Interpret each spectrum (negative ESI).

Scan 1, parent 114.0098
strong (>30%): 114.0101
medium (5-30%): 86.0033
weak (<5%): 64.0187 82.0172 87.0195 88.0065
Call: Likely formula C6HN3 ([M-H]-, ion C6N3-). tR 17.1 min. Energy setting: 40.

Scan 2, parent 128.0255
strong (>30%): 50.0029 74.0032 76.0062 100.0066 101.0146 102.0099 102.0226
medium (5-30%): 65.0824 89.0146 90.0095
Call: Likely formula C7H3N3 ([M-H]-, ion C7H2N3-). (p = 0.78). tR 17.1 min. Energy setting: 40.
Peaks: 50.0029 C3N- loss of C4H2N2; 76.0062 C4N2-•; 90.0095 C4N3- loss of C3H2

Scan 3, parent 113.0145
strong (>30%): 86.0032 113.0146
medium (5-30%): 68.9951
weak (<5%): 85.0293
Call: Best ion formula, uncertain: C7HN2-. (p = 0.64). tR 17.1 min. Energy setting: 40.

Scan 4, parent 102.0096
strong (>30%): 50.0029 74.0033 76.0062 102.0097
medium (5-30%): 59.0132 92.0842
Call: Ion formula C5N3-; adduct and structure open. This ion alone may not settle the call. tR 17.2 min. Energy setting: 40.

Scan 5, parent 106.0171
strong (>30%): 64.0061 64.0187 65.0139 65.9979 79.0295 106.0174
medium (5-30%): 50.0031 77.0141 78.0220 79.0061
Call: Precursor loses C2H2O to 64.0061. No confident formula. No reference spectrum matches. The spectrum may be mixed. tR 17.2 min. Energy setting: 40.

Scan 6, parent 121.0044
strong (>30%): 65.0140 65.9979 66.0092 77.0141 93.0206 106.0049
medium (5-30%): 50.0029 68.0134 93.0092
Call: Likely formula C5H2N2O2 ([M-H]-, ion C5HN2O2-). (p = 0.76) The spectrum may be mixed. tR 17.2 min. Energy setting: 40.
Peaks: 50.0029 C3N- loss of C2HNO2; 65.0140 C3HN2- loss of C2O2; 65.9979 C3NO- loss of C2HNO; 77.0141 C4HN2- loss of CO2; 93.0092 C4HN2O- loss of CO

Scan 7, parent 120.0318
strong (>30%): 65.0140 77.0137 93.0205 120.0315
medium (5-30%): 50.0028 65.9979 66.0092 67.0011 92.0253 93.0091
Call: Likely formula C4H3N5 ([M-H]-, ion C4H2N5-). This scan alone may not settle the call. (p = 0.76) The spectrum may be mixed. tR 17.2 min. Energy setting: 40.
Peaks: 65.0140 C3HN2- loss of CHN3; 120.0315 C4H2N5- (precursor)
Structure candidates for C4H3N5 [M-H]-, most likely first: 0.29 2H-triazolo[4,5-d]pyrimidine, c1ncc2n[nH]nc2n1; 0.71 not listed

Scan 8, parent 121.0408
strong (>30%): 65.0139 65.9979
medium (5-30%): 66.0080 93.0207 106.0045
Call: Likely formula C6H6N2O ([M-H]-, ion C6H5N2O-). (p = 0.75) The spectrum may be mixed. tR 17.2 min. Energy setting: 40.
Peaks: 65.0139 C3HN2- loss of C3H4O; 65.9979 C3NO- loss of C3H5N

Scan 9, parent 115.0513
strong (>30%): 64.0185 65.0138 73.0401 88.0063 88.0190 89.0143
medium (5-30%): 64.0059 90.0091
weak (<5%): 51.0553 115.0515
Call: Ion formula C4H7N2O2-; adduct and structure open. This scan alone may not settle the call. The spectrum may be mixed. tR 17.2 min. Energy setting: 40.

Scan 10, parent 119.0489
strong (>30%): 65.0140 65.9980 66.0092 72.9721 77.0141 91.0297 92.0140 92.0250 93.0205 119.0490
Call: No confident formula. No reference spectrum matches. The spectrum may be mixed. tR 17.2 min. Energy setting: 40.

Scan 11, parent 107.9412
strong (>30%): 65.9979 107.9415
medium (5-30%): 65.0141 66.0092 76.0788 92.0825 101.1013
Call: Best ion formula, uncertain: C2Cl2N-. This scan alone may not settle the call. Some main peaks are unassigned, so the spectrum may be mixed. tR 17.3 min. Energy setting: 40.

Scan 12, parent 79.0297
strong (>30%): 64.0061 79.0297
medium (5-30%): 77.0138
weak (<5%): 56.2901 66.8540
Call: Best ion formula, uncertain: C4H3N2-. (p = 0.73) The spectrum may be mixed. tR 17.3 min. Energy setting: 40.
Peaks: 64.0061 C3N2-•; 79.0297 C4H3N2- (precursor)

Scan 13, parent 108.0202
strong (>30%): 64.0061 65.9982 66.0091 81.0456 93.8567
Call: Likely formula C4H3N3O ([M-H]-, ion C4H2N3O-). (p = 0.90) The spectrum may be mixed. tR 17.3 min. Energy setting: 40.
Peaks: 64.0061 C3N2-•; 65.9982 C3NO- loss of CH2N2
Structure candidates for C4H3N3O [M-H]-, most likely first: 0.13 2-oxa-3,7,8-triazabicyclo[4.2.0]octa-1(8),3,5-triene, c1cc2[nH]nc-2on1; 0.87 not listed

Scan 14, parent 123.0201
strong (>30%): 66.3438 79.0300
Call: Ion formula C5H3N2O2-; adduct and structure open. This scan alone may not settle the call. (p = 0.90). tR 17.3 min. Energy setting: 40.
Peaks: 79.0300 C4H3N2- loss of CO2

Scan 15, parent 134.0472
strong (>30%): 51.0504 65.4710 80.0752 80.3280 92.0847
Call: Best ion formula, uncertain: C5H4N5-. Some main peaks are unassigned, so the spectrum may be mixed. The spectrum may be mixed. tR 17.3 min. Energy setting: 40.

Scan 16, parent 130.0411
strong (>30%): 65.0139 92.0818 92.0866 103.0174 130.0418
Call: Likely formula C7H5N3 ([M-H]-, ion C7H4N3-). (p = 0.74). tR 17.4 min. Energy setting: 40.
Peaks: 65.0139 C3HN2- loss of C4H3N; 130.0418 C7H4N3- (precursor)

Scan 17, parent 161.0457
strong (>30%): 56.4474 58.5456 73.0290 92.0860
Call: Ion formula C6H9O5-; adduct and structure open. This scan alone may not settle the call. Some main peaks are unassigned, so the spectrum may be mixed. tR 17.4 min. Energy setting: 40.

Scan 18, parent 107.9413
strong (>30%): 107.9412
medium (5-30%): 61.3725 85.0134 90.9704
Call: Best ion formula, uncertain: C2Cl2N-. This scan alone may not settle the call. tR 17.4 min. Energy setting: 40.

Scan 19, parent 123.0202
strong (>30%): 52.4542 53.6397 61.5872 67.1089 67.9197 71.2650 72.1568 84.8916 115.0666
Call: Best ion formula, uncertain: C5H3N2O2-. This scan alone may not settle the call. Some main peaks are unassigned, so the spectrum may be mixed. tR 17.5 min. Energy setting: 40.

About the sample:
Organism or sample type: Canis lupus familiaris
Instrument: Thermo Q Exactive Orbitrap
Sample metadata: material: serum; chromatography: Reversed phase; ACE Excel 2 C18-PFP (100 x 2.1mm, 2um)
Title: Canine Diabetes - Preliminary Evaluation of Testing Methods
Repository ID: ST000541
